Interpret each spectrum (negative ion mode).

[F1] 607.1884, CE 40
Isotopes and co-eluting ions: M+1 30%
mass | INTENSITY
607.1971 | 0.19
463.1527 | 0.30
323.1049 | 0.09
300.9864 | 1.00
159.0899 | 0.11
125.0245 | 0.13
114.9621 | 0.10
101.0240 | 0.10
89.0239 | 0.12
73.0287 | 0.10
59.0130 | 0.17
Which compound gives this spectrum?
Tentative composition C25H35O17-. This scan alone may not settle the call. tR 4.8 min.

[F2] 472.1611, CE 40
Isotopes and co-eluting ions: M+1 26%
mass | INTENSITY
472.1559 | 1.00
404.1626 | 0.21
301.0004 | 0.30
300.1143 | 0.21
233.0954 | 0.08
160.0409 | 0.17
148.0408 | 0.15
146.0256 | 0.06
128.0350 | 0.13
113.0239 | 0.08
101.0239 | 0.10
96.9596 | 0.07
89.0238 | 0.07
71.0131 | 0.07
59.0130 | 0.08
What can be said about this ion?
Reads as metal adduct ion. Estimated probability 0.50. tR 4.8 min.

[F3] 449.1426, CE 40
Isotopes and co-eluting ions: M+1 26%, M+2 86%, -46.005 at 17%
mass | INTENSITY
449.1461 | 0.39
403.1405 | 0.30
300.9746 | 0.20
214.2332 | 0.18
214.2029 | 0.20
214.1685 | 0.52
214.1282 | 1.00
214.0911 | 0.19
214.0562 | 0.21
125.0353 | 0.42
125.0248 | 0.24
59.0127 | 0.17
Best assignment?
Ion formula C16H30ClO12-; adduct and structure open. This ion alone may not settle the call. Some main peaks are unassigned, so the spectrum may be mixed. tR 4.8 min.

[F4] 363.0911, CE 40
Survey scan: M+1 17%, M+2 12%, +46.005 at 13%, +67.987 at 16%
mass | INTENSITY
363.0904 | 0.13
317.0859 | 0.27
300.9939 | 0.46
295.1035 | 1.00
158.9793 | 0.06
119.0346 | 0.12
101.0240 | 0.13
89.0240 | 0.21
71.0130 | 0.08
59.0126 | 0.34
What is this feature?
Tentative composition C12H20NaO11-. This ion alone may not settle the call. tR 4.8 min.

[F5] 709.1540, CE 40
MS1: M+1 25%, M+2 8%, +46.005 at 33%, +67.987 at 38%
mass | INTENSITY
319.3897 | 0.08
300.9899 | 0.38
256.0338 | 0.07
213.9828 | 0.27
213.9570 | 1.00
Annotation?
Ranked ion formulas (unconfirmed): C21H33N4O23- 0.11. tR 4.8 min.

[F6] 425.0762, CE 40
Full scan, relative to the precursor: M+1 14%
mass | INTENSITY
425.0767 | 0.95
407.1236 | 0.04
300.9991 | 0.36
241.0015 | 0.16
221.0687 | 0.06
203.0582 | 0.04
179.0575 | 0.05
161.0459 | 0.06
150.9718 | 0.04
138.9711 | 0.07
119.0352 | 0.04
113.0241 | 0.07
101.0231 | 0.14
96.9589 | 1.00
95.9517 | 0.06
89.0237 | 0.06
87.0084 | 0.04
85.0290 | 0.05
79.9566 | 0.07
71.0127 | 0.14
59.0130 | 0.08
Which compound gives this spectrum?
Not annotated. tR 4.8 min.

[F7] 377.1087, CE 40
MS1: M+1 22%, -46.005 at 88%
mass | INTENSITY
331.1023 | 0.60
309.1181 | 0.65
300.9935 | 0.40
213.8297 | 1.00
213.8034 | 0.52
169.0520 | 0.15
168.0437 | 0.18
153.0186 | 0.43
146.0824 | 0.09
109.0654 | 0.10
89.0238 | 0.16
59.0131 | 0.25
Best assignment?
Ion formula C15H21O11-; adduct and structure open. tR 4.8 min.

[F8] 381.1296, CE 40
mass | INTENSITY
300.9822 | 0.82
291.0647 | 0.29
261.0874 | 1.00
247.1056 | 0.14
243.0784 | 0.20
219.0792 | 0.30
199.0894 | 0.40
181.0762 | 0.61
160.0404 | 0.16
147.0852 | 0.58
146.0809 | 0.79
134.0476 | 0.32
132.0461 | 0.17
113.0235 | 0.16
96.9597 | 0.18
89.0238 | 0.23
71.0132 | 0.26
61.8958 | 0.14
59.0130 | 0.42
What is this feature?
Not annotated. The spectrum may be mixed. tR 4.8 min.

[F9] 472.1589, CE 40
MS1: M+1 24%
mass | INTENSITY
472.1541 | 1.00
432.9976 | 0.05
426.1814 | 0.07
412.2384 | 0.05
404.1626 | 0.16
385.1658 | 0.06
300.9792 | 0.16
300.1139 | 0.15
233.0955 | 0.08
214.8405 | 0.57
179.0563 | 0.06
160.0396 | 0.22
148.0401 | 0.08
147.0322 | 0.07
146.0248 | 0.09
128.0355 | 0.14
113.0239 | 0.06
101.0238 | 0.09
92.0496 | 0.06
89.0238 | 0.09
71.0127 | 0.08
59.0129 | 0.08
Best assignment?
No annotation. tR 4.8 min.

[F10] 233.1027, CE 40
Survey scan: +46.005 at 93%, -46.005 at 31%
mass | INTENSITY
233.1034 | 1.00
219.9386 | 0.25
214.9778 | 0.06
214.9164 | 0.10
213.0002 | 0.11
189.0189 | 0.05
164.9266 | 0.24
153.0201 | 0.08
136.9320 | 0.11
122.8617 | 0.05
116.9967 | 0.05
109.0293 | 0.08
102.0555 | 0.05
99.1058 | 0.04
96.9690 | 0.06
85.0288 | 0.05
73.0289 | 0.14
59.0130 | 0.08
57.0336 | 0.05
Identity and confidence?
Unassigned. tR 4.8 min.

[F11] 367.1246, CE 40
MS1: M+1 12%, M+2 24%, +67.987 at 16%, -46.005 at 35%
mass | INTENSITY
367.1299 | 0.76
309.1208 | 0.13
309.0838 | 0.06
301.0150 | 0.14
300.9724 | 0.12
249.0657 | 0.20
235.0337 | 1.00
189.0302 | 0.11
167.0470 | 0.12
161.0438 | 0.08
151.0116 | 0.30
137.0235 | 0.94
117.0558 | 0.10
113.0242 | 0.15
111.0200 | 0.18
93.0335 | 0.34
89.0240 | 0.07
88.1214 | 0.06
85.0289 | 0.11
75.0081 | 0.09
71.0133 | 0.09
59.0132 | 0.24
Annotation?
No annotation. tR 4.8 min.

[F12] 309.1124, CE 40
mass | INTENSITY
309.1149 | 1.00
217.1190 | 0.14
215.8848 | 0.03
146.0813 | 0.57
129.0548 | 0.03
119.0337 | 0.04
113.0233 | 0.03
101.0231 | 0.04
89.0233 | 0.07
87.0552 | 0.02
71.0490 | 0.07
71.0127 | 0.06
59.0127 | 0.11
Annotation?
Ranked ion formulas (unconfirmed): C11H21N2O6S- 0.16. The spectrum may be mixed. tR 4.8 min.

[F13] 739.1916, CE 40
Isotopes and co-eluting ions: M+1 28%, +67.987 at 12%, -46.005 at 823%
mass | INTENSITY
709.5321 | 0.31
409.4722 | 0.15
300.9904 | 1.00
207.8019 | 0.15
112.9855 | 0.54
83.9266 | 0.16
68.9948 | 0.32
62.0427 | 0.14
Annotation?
Ion formula C27H38F3O20-; adduct and structure open. This ion alone may not settle the call. tR 4.8 min.

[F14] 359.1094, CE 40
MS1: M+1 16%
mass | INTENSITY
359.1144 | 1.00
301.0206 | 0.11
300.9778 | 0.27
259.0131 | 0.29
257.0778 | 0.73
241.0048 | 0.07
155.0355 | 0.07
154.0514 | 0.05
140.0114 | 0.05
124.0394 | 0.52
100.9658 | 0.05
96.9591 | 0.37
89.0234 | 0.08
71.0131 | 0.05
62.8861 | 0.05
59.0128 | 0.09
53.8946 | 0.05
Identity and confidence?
No confident match or formula. tR 4.8 min.

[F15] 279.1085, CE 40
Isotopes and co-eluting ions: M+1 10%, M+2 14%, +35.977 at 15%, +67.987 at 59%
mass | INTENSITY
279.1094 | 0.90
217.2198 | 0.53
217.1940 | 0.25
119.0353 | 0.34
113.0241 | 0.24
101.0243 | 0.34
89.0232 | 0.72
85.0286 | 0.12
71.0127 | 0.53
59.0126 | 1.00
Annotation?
No confident match or formula. tR 4.8 min.

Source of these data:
Sample origin: Triticum aestivum
MS platform: Thermo Q Exactive HF-X Orbitrap
Preparation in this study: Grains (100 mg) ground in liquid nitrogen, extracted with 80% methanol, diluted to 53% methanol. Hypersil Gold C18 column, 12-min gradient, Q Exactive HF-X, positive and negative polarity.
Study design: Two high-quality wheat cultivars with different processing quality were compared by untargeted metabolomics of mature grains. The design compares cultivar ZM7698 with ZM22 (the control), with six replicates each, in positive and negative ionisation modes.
Run details: material: grain; method: negative polarity, C18; strain: Zhoumai 22; extract: 80% methanol
Study: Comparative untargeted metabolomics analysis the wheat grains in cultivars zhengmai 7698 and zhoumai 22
